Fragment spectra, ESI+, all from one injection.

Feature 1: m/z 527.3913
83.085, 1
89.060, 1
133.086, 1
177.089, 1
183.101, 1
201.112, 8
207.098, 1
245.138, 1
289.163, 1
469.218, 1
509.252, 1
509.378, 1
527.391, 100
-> Formula candidates: C28H56NaO7+ 0.66. If right, neutral C28H56O7, [M+Na]+. Under C28H56NaO7+: peaks explained: 245.138 C12H21O5+, 201.112 C10H17O4+, 183.101 C10H15O3+, 83.085 C6H11+. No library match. RT 4.0 min.

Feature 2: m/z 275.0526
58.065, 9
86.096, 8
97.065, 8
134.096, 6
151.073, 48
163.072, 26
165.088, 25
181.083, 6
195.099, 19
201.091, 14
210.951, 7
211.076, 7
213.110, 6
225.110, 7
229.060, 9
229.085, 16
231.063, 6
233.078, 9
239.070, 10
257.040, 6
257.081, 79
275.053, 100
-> Fragments with one fitting formula: 97.065 C6H9O+, 58.065 C3H8N+. Formula: undetermined. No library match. RT 2.2 min.

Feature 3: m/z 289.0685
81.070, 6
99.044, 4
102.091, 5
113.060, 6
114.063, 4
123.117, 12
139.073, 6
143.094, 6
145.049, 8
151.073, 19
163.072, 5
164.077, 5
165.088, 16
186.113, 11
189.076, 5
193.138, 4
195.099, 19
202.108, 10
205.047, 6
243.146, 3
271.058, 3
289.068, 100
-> Precursor loses H2O to 271.058. Fragments with one fitting formula: 145.049 C6H9O4+, 113.060 C6H9O2+, 102.091 C5H12NO+, 99.044 C5H7O2+, 81.070 C6H9+. Formula: undetermined. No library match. RT 3.0 min.

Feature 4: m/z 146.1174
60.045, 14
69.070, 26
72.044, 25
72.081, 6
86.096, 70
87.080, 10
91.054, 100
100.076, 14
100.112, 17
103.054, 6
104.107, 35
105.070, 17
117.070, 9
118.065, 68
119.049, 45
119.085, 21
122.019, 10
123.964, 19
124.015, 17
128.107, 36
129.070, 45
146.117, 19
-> Ion formula C7H16NO2+; adduct and structure open. RT 2.6 min.

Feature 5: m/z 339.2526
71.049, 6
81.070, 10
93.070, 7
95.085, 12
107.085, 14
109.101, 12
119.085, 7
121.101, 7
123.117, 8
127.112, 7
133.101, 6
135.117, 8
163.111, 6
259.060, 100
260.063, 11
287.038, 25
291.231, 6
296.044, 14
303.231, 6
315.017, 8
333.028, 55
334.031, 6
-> Ion formula probably C20H35O4+. Much of the strong signal is not assigned to this ion. RT 4.5 min.

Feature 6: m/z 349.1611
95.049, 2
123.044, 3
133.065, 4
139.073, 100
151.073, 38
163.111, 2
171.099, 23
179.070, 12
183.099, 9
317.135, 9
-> Formula: undetermined. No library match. RT 2.4 min.

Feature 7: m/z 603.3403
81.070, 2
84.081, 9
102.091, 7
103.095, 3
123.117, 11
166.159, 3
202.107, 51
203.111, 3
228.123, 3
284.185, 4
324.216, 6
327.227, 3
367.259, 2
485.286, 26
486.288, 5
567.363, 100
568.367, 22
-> Precursor loses HCl to 567.363. Fragments with one fitting formula: 102.091 C5H12NO+, 84.081 C5H10N+. Formula: undetermined. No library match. RT 2.9 min.

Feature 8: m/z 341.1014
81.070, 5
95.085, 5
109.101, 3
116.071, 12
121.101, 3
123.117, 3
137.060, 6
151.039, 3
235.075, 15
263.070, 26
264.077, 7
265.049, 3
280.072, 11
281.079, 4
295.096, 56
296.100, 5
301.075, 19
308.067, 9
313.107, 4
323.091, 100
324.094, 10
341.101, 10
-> Likely formula C19H16O6 ([M+H]+, ion C19H17O6+). Confidence 0.85. RT 5.0 min.
Candidates for C19H16O6 [M+H]+, with the chance of each: COc1cc(-c2c(O)c(C=O)cc3ccc(O)c(OC)c23)ccc1O 7%; COc1cc(-c2cc3cc(C=CC(=O)O)cc(OC)c3o2)ccc1O 5%; COc1ccc(-c2cc3cc(C=CC(=O)O)cc(OC)c3o2)cc1O 3%; something else 85%
Peak assignments: 81.070 C6H9+; 95.085 C7H11+; 137.060 C8H9O2+; 235.075 C16H11O2+; 263.070 C17H11O3+; 280.072 C17H12O4+•; 295.096 C18H15O4+; 313.107 C18H17O5+; 323.091 C19H15O5+; 341.101 C19H17O6+ precursor

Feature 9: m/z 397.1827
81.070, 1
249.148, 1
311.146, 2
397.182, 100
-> Ion formula probably C18H30NaO8+. Confidence 0.84. RT 5.1 min.
Peak assignments: 81.070 C6H9+; 249.148 C15H21O3+; 311.146 C14H24NaO6+; 397.182 C18H30NaO8+ precursor

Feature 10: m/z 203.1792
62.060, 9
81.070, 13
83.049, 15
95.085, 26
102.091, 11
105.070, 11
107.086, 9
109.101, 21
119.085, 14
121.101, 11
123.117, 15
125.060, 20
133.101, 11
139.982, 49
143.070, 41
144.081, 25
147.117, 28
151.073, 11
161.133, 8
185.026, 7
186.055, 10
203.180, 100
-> Ion formula C15H23+; adduct and structure open. RT 2.3 min.

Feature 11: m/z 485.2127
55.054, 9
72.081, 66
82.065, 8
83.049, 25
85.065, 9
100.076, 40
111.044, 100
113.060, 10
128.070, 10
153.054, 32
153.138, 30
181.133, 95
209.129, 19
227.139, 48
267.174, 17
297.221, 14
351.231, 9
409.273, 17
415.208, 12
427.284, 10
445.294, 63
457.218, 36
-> Precursor loses CO to 457.218. Formula candidates: C22H33N2O10+ 0.50. Under C22H33N2O10+: main product ions: 457.218 C21H33N2O9+, 415.208 C19H31N2O8+, 297.221 C21H29O+, 267.174 C19H23O+, 227.139 C11H19N2O3+, 209.129 C11H17N2O2+, 181.133 C10H17N2O+, 153.138 C9H17N2+, 153.054 C8H9O3+, 128.070 C6H10NO2+, 113.060 C6H9O2+, 111.044 C6H7O2+, 100.076 C5H10NO+, 85.065 C5H9O+, 83.049 C5H7O+, 82.065 C5H8N+, 72.081 C4H10N+, 55.054 C4H7+. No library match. RT 5.2 min.

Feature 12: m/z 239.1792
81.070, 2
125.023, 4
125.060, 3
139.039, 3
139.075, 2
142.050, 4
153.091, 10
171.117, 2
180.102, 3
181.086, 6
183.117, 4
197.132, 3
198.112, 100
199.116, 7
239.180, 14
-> Ion formula probably C18H23+. May be an in-source fragment. Much of the strong signal is not assigned to this ion. RT 5.1 min.

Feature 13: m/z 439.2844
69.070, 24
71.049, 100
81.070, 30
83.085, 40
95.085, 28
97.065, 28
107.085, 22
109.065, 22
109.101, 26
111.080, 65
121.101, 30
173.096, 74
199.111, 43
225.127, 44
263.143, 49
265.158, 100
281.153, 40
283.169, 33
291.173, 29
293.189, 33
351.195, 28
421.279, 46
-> Formula candidates: C28H39O4+ 0.62. Under C28H39O4+: fragment formulas: 351.195 C23H27O3+, 293.189 C21H25O+, 291.173 C21H23O+, 283.169 C19H23O2+, 281.153 C19H21O2+, 265.158 C19H21O+, 263.143 C19H19O+, 225.127 C16H17O+, 199.111 C14H15O+, 173.096 C12H13O+, 111.080 C7H11O+, 109.101 C8H13+, 109.065 C7H9O+, 107.085 C8H11+, 97.065 C6H9O+, 95.085 C7H11+, 83.085 C6H11+, 81.070 C6H9+, 71.049 C4H7O+, 69.070 C5H9+. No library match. RT 4.2 min.

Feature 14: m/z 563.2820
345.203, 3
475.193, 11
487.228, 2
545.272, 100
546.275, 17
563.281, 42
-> Ion formula probably C28H44NaO10+. Class: Steroids and steroid derivatives. Confidence 0.78. RT 3.8 min.
Peak assignments: 475.193 C23H32NaO9+; 545.272 C28H42NaO9+; 563.281 C28H44NaO10+ precursor

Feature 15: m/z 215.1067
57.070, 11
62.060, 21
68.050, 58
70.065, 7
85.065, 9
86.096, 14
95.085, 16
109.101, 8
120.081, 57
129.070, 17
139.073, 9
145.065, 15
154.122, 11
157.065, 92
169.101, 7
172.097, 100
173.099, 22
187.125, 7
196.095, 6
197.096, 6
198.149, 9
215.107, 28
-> Fragments with one fitting formula: 169.101 C13H13+, 154.122 C9H16NO+, 129.070 C10H9+, 120.081 C8H10N+, 109.101 C8H13+, 95.085 C7H11+, 86.096 C5H12N+, 70.065 C4H8N+, 68.050 C4H6N+, 62.060 C2H8NO+, 57.070 C4H9+. Commonly read as 120.081 (phenylalanine immonium), though other structures fit. Formula: undetermined. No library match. RT 2.8 min.

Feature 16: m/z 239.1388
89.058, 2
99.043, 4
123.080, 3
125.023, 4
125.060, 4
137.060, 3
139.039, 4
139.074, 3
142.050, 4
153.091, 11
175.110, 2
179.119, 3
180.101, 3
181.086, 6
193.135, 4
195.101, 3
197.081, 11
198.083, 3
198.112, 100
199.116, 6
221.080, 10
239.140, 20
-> Ion formula probably C12H19N2O3+. Confidence 0.87. RT 2.7 min.
Peak assignments: 125.023 C6H5O3+; 142.050 C6H8NO3+; 153.091 C9H13O2+; 181.086 C10H13O3+; 198.112 C10H16NO3+; 239.140 C12H19N2O3+ precursor

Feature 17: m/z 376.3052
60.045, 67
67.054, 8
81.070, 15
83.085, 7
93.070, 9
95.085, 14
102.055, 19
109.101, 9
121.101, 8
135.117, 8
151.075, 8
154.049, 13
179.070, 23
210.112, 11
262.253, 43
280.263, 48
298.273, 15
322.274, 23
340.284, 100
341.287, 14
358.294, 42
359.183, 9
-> Tentatively the lipid Cer 20:0;O4 (C20H41NO5, [M+H]+). Confidence 0.65. RT 5.0 min.
Peak assignments: 60.045 C2H6NO+; 67.054 C5H7+; 81.070 C6H9+; 83.085 C6H11+; 93.070 C7H9+; 95.085 C7H11+; 102.055 C4H8NO2+; 109.101 C8H13+; 135.117 C10H15+; 151.075 C9H11O2+; 262.253 C18H32N+; 280.263 C18H34NO+; 298.273 C18H36NO2+; 322.274 C20H36NO2+; 340.284 C20H38NO3+; 358.294 C20H40NO4+

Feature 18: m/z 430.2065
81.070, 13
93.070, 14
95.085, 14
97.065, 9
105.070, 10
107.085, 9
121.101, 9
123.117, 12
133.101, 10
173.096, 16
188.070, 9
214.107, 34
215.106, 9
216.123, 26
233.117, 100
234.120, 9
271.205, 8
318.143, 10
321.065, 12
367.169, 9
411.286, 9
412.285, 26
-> Ion formula probably C20H32NO9+. Confidence 0.73. RT 4.3 min.
Peak assignments: 81.070 C6H9+; 93.070 C7H9+; 95.085 C7H11+; 97.065 C6H9O+; 105.070 C8H9+; 107.085 C8H11+; 133.101 C10H13+; 173.096 C12H13O+; 188.070 C11H10NO2+; 214.107 C10H16NO4+; 215.106 C14H15O2+; 216.123 C10H18NO4+; 233.117 C14H17O3+; 271.205 C19H27O+

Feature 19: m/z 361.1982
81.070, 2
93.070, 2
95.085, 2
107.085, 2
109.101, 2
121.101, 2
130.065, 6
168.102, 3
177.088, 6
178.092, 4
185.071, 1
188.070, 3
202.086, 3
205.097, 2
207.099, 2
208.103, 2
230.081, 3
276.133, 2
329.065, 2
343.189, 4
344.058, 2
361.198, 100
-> Ion formula C19H30NaO5+; adduct and structure open. This ion alone may not settle the call. Confidence 0.98. RT 4.5 min.
Peak assignments: 81.070 C6H9+; 93.070 C7H9+; 95.085 C7H11+; 107.085 C8H11+; 109.101 C8H13+; 177.088 C9H14NaO2+; 207.099 C10H16NaO3+; 276.133 C14H21NaO4+•; 361.198 C19H30NaO5+ precursor

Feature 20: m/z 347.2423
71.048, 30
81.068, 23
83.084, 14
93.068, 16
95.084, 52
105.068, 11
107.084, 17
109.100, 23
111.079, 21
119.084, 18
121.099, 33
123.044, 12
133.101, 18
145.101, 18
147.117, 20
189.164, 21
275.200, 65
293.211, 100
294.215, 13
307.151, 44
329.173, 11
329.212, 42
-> Ion formula C18H35O6+; adduct and structure open. This scan alone may not settle the call. RT 4.5 min.

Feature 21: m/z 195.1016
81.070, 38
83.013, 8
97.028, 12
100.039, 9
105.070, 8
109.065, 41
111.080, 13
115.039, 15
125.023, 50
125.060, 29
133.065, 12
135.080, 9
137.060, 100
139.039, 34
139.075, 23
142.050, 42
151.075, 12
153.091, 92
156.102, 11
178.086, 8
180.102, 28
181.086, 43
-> Likely formula C11H14O3 ([M+H]+, ion C11H15O3+). Confidence 0.75. RT 2.4 min.
Peak assignments: 81.070 C6H9+; 83.013 C4H3O2+; 97.028 C5H5O2+; 105.070 C8H9+; 109.065 C7H9O+; 111.080 C7H11O+; 115.039 C5H7O3+; 125.023 C6H5O3+; 125.060 C7H9O2+; 133.065 C9H9O+; 135.080 C9H11O+; 137.060 C8H9O2+; 139.039 C7H7O3+; 139.075 C8H11O2+; 151.075 C9H11O2+; 153.091 C9H13O2+; 181.086 C10H13O3+

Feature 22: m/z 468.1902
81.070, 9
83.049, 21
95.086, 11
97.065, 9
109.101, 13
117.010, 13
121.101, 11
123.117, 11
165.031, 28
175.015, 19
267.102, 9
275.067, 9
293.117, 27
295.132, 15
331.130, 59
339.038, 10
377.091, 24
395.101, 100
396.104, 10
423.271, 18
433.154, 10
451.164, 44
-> Precursor loses NH3 to 451.164. Formula candidates: C24H32NNaO5P+ 0.70. If right, neutral C24H32NO5P, [M+Na]+. Under C24H32NNaO5P+: fragment formulas: 451.164 C24H29NaO5P+, 395.101 C20H21NaO5P+, 339.038 C16H13NaO5P+, 109.101 C8H13+, 97.065 C6H9O+, 95.086 C7H11+, 83.049 C5H7O+, 81.070 C6H9+. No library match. RT 4.8 min.

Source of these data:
Source: Alternaria
Instrument: Q Exactive
Extract: ethyl acetate
Time: 3 weeks
Method: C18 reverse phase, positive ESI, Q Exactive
Material: fungal culture extract
Dataset: Chemical and Genetic Fungal Diversity
MassIVE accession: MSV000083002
